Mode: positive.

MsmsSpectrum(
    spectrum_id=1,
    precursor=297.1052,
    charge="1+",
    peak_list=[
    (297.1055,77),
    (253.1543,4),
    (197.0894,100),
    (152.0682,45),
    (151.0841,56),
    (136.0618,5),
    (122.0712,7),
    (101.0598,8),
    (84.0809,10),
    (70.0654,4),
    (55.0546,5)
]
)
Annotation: Likely formula C11H18N2O6 ([M+Na]+, ion C11H18N2NaO6+). (p = 0.84). Eluted at 24 s.
Ranked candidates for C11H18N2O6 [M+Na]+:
- CC(=O)NCCCC(NC(=O)CCC(=O)O)C(=O)O (in silico) 0.11
- something else 0.89
Assigned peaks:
- 55.0546 C4H7+
- 70.0654 C4H8N+
- 84.0809 C5H10N+
- 101.0598 C5H9O2+ loss of C6H9N2NaO4
- 151.0841 C6H12N2NaO+ loss of C5H6O5
- 152.0682 C6H11NNaO2+ loss of C5H7NO4
- 197.0894 C7H14N2NaO3+ loss of C4H4O3
- 297.1055 C11H18N2NaO6+ (precursor)

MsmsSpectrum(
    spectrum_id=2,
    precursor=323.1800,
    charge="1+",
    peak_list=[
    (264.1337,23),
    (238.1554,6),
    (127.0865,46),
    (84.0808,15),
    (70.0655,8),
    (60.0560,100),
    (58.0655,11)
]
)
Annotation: Small ions: 127.0865 C6H11N2O+, 84.0808 C5H10N+, 70.0655 C4H8N+, 58.0655 C3H8N+. Commonly read as 84.0808 (lysine or pipecolate immonium), though other structures fit. Eluted at 25 s.

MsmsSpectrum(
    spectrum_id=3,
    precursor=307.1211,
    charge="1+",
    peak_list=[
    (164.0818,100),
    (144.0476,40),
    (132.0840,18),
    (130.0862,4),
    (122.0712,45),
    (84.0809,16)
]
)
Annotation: Likely formula C14H19N4O2S ([M]+, ion C14H19N4O2S+). A better scan would help confirm this. (p = 0.87). Eluted at 25 s.
Ranked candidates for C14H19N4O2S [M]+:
- CC(=O)OCCc1sc[n+](Cc2cnc(C)nc2N)c1C 0.19
- CC(=O)Nc1nc(C)ncc1C[n+]1csc(CCO)c1C (in silico) 0.11
- CC(=O)Nc1ccc(C[n+]2csc(CCO)c2C)c(N)n1 0.03
- something else 0.67
Assigned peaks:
- 84.0809 C5H10N+
- 122.0712 C6H8N3+ loss of C8H11NO2S
- 130.0862 C6H12NO2+ loss of C8H7N3S
- 132.0840 C6H14NS+ loss of C8H5N3O2
- 144.0476 C6H10NOS+ loss of C8H9N3O
- 164.0818 C8H10N3O+ loss of C6H9NOS

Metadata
Source: Mus musculus
Instrument: Q Exactive
Latitude and longitude as deposited: 42.06 N, 87.67 W
Time: surgery
Strain: C57BL/6N
Sleep: ad libitum
Material: stool
Extract: methanol-water (1:1)
Method: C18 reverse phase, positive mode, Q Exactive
Treatment: MV
Title: ONR Primary - Stool
MassIVE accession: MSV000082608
